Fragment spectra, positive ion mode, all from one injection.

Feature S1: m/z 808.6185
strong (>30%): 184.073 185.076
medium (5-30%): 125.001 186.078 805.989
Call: Best ion formula, uncertain: C47H87NO7P+. This scan alone may not settle the call. tR 6.2 min.
Peak assignments: 125.001: C2H6O4P+; 184.073: C5H15NO4P+

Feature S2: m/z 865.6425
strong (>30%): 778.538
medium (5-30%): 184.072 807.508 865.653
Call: Likely formula C49H86NO8P ([M+NH4]+, ion C49H90N2O8P+). tR 5.6 min.
Peak assignments: 184.072: C9H12O4+•; 778.538: C44H77NO8P+ (C5H13N lost); 865.653: C49H90N2O8P+ (precursor)

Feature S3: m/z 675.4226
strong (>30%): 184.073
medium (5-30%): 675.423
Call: Tentative formulas, best first: C40H60NaO7+ (score 0.09, explains 67%). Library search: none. tR 5.4 min.

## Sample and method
Species: Homo sapiens
Run details: material: postmortem serum; method: positive mode; clinical group: Sudden Infant Death Syndrome
Study: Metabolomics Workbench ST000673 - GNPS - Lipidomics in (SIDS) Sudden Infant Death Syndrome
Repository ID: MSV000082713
